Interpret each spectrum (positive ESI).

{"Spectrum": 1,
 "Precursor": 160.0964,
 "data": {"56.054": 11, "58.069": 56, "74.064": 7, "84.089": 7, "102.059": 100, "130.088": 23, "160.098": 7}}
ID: Ion formula probably C7H14NO3+. This spectrum alone may not be enough to confirm it. Much of the strong signal is not assigned to this ion. RT = 225 s

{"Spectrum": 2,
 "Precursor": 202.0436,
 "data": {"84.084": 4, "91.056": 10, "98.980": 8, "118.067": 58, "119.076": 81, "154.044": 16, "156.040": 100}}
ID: Ion formula C9H11ClNO2+; adduct and structure open. What was isolated is the M+2 isotope of that ion. RT = 225 s

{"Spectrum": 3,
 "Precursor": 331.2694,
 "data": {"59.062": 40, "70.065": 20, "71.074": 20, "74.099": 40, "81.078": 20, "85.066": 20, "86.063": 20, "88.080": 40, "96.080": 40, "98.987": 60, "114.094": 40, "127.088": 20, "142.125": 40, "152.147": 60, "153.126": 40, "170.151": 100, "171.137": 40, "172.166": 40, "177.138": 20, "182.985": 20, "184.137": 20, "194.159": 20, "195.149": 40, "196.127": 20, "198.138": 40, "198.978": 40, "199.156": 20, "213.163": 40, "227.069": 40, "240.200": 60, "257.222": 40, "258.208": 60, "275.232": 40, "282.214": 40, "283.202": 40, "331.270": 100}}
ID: Low-mass fragments fit 70.065 C4H8N+, 59.062 C2H7N2+. No formula scored well. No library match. RT = 226 s

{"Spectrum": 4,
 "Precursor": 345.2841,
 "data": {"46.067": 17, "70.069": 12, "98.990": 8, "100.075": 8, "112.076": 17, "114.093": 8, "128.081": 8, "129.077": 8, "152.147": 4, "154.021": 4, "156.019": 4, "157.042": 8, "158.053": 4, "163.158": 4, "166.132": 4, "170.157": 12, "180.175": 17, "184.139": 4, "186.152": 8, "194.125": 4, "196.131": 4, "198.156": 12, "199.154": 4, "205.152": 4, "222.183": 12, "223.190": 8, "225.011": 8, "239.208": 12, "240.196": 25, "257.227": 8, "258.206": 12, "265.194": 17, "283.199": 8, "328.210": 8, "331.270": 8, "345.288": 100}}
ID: No formula scored well. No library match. RT = 226 s

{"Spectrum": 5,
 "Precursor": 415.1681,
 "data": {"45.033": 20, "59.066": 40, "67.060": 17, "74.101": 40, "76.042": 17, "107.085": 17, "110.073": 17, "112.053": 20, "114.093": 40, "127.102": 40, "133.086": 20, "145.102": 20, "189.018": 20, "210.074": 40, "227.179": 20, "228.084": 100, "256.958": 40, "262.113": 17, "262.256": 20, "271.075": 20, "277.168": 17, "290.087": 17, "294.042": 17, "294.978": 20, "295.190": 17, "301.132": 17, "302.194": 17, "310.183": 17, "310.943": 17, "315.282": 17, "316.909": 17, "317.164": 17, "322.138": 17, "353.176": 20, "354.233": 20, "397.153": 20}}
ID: Low-mass fragments fit 145.102 C11H13+, 45.033 C2H5O+. No formula scored well. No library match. RT = 226 s

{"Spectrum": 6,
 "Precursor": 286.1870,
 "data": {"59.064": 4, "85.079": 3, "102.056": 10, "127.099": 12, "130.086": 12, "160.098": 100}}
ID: No formula scored well. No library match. RT = 227 s

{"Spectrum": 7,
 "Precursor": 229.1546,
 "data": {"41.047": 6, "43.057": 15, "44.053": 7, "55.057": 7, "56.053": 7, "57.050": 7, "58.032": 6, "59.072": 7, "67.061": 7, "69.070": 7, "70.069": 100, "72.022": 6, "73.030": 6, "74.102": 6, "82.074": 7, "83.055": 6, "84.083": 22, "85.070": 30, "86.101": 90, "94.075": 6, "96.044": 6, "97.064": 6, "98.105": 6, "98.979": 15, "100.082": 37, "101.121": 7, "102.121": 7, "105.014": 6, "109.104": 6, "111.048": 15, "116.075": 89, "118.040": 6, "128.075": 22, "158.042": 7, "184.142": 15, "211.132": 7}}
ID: Ion formula probably C11H21N2O3+. Much of the strong signal is not assigned to this ion. RT = 228 s

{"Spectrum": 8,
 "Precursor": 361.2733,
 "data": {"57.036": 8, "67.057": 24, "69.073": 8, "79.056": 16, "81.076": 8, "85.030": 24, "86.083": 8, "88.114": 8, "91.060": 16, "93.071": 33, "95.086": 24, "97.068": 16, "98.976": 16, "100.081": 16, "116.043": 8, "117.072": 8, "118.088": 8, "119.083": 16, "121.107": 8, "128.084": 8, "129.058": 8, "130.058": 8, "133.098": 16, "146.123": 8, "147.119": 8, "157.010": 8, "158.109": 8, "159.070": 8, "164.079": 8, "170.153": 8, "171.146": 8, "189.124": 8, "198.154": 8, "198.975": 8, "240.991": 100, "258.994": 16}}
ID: Ion formula probably C23H37O3+. Much of the strong signal is not assigned to this ion. RT = 228 s

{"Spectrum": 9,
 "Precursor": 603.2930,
 "data": {"79.056": [10, "C6H7+"], "98.984": [13, "H4O4P+"], "105.074": 8, "119.086": [15, "C9H11+"], "121.102": [8, "C9H13+"], "129.056": [14, "C6H9O3+"], "131.089": 13, "133.103": [13, "C10H13+"], "147.115": 8, "149.138": 8, "155.015": 100, "159.120": 8, "161.133": [8, "C12H17+"], "163.149": [8, "C12H19+"], "171.120": 5, "175.151": [10, "C13H19+"], "185.139": 8, "187.148": [8, "C14H19+"], "189.164": [15, "C14H21+"], "199.146": 13, "203.182": [42, "C15H23+"], "245.229": [10, "C18H29+"], "259.243": [10, "C19H31+"], "269.227": [88, "C20H29+"], "287.238": [87, "C20H31O+"], "299.051": 8, "317.059": [39, "C16H14O5P+"], "341.306": [8, "C21H41O3+"], "342.307": 10, "343.311": 10, "361.277": [68, "C23H37O3+"], "441.233": 18, "449.292": [8, "C26H41O6+"], "573.347": 48, "585.283": [8, "C29H46O10P+ (loss of H2O)"], "603.285": 42}}
ID: Ion formula probably C29H48O11P+. RT = 229 s

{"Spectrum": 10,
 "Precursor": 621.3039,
 "data": {"69.073": 5, "109.030": 4, "129.055": [5, "C6H9O3+"], "133.107": 4, "155.011": [23, "C3H8O5P+"], "163.113": 4, "175.148": 4, "185.137": 4, "189.164": 4, "203.182": [14, "C15H23+"], "245.227": 4, "269.227": [26, "C20H29+"], "287.238": [22, "C20H31O+"], "317.069": [5, "C16H13O7+"], "335.071": 10, "361.269": 100, "441.250": 4, "603.281": 5}}
ID: A weak lead: LPI 20:4, C29H49O12P, [M+H]+. RT = 229 s

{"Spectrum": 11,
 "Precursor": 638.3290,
 "data": {"129.056": 4, "155.011": [10, "C3H8O5P+"], "203.180": [9, "C15H23+"], "245.227": 4, "269.227": [17, "C20H29+"], "287.241": [16, "C20H31O+"], "317.061": 6, "335.073": 9, "361.271": 100, "441.235": 6}}
ID: Likely the lipid LPI 20:4 (C29H49O12P, [M+NH4]+). RT = 229 s

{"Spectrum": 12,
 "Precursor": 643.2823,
 "data": {"155.013": 6, "203.176": 6, "265.004": 11, "269.232": 8, "283.015": 8, "287.236": [29, "C18H32NaO+"], "317.074": 6, "335.068": 8, "361.271": 100, "366.297": 6, "401.261": 11, "441.250": 6, "463.216": 18, "481.235": [8, "C23H39NaO7P+"], "598.421": 6, "603.292": 6, "625.264": 8}}
ID: A weak lead: LPI 20:4, C29H49O12P, [M+Na]+. Another ion of the same compound would help confirm this. RT = 229 s

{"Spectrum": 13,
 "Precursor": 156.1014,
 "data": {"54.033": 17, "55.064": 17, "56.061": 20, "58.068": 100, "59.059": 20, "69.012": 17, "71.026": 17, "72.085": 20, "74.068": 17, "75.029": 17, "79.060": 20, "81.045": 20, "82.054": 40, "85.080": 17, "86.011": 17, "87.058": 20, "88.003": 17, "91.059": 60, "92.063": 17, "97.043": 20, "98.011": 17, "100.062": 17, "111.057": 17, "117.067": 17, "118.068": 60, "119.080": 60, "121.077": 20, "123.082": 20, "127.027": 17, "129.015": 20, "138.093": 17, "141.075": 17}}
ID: Ion formula probably C8H14NO2+. Much of the strong signal is not assigned to this ion. RT = 230 s

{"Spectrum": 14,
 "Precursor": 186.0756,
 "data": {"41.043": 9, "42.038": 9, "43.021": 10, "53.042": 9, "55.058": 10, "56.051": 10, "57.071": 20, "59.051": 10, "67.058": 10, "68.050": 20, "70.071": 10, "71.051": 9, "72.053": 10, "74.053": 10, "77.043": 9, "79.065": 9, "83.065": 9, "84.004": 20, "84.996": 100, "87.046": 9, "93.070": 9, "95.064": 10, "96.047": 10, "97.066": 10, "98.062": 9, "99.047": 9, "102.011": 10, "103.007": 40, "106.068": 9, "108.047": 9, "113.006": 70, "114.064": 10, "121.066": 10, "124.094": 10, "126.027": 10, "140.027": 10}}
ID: Ion formula C8H12NO4+; adduct and structure open. A better scan would help confirm this. Much of the strong signal is not assigned to this ion. RT = 230 s

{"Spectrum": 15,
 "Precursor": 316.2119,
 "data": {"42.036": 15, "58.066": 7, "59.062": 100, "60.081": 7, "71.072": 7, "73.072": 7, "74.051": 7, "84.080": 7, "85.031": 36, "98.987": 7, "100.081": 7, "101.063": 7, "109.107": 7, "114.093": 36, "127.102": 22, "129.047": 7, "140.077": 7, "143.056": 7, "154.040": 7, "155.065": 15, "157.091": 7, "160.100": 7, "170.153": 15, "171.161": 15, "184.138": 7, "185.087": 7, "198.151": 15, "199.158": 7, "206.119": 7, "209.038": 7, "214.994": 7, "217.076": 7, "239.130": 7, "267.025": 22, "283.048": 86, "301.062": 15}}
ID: Low-mass fragments fit 84.080 C5H10N+, 60.081 C3H10N+, 59.062 C2H7N2+, 58.066 C3H8N+. No formula scored well. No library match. RT = 230 s

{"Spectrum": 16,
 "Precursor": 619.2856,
 "data": {"91.060": 6, "98.987": 6, "121.100": 6, "127.037": 6, "129.055": [6, "C6H9O3+"], "143.078": 6, "145.101": 6, "155.008": 37, "173.130": 6, "183.099": 6, "185.131": 18, "187.152": 12, "197.114": 6, "199.144": 6, "201.168": 12, "241.196": [6, "C18H25+"], "257.197": 6, "261.034": 6, "265.255": [6, "C18H33O+"], "267.211": 12, "268.207": 6, "269.232": 6, "277.145": [6, "C16H21O4+"], "285.218": 12, "299.058": [6, "C16H11O6+"], "317.061": 12, "323.232": 6, "335.086": 12, "338.242": 6, "339.292": [100, "C21H39O3+"], "340.297": 6, "341.312": 6, "342.312": 12, "359.260": [79, "C23H35O3+"], "439.219": 12, "601.278": [12, "C29H46O11P+ (loss of H2O)"]}}
ID: Likely the lipid LPI 20:5 (C29H47O12P, [M+H]+). A better scan would help confirm this. RT = 231 s

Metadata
Organism or sample type: Haliotis discus hannai
Mass spectrometer: ABI Sciex 5600 TripleTOF
Run details: method: positive ion mode, HILIC; treatment: 31 °C acute heat for 3 hours; material: hepatopancreas; acclimation: 30 °C for 62 days; heat exposure: group H exposure to 31°C for 3hours; chromatography: HILIC; Acquity UPLC BEH Amide (100 x 2.1mm, 1.7µm)
Title: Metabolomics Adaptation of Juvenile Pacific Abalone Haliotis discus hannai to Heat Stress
